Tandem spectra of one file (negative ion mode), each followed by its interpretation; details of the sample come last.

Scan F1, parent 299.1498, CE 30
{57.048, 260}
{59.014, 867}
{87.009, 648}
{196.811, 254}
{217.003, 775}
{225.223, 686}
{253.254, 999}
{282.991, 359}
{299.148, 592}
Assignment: The ion is C15H23O6-. Another ion of the same compound would help confirm this. The spectrum may be mixed. RT 222 s.

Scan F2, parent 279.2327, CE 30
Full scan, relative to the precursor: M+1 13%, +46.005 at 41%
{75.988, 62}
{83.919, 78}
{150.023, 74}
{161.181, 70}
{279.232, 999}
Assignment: Ion formula probably C18H31O2-. Another ion of the same compound would help confirm this. RT 222 s.

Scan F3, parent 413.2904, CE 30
{54.010, 82}
{59.014, 999} C2H3O2-
{66.905, 91}
{113.061, 192} C6H9O2-
{129.018, 96} C5H5O4-
{199.170, 583} C12H23O2-
{353.308, 102}
{379.322, 179}
{395.319, 162}
Assignment: Ion formula probably C23H41O6-. This scan alone may not settle the call. (p = 0.88) The spectrum may be mixed. RT 222 s.

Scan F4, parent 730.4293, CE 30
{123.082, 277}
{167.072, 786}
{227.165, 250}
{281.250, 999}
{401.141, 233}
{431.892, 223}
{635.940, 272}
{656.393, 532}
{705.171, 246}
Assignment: Ion formula probably C37H65NO11P-. RT 222 s.

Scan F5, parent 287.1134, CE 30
{59.014, 999} C2H3O2-
{73.030, 71} C3H5O2-
{87.009, 90} C3H3O3-
{135.164, 72}
{201.127, 56}
{203.975, 82}
{227.974, 94}
{287.115, 126} precursor
Assignment: Ion formula probably C13H19O7-. (p = 0.56) The spectrum may be mixed. RT 222 s.

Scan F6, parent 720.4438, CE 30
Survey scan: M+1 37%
{157.087, 999} C8H13O3-
{171.102, 231} C9H15O3-
{254.712, 48}
{267.235, 63}
{281.248, 429} C18H33O2-
{506.328, 72}
{555.398, 47} C35H56O3P-
{646.406, 244}
{647.418, 53}
Assignment: Tentatively the lipid PC 26:2;O (C34H64NO9P, [M+CH3COO]-). (p = 0.53). RT 223 s.

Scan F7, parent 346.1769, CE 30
{55.960, 172}
{59.014, 999} C2H3O2-
{144.190, 192}
{238.028, 178}
{276.325, 220}
{346.180, 423} precursor
Assignment: Ion formula probably C18H24N3O4-. This scan alone may not settle the call. (p = 0.83) The spectrum may be mixed. RT 223 s.

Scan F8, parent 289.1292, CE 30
{59.014, 999} C2H3O2-
{73.029, 107} C3H5O2-
{97.066, 94} C6H9O-
{116.047, 80}
{245.227, 157}
{289.130, 137} precursor
Assignment: Ion formula probably C13H21O7-. (p = 0.72) The spectrum may be mixed. RT 223 s.

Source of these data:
Organism or sample type: Caenorhabditis elegans
MS platform: Thermo Orbitrap ID-X Tribrid
Method: negative mode lipidomics, C18
Material: whole worms (day 1 adults)
Medium: NGM plates with OP50, 51 mM NaCl
Genotype: osm-8(dr170) mutant
Time: day 1 adult
Run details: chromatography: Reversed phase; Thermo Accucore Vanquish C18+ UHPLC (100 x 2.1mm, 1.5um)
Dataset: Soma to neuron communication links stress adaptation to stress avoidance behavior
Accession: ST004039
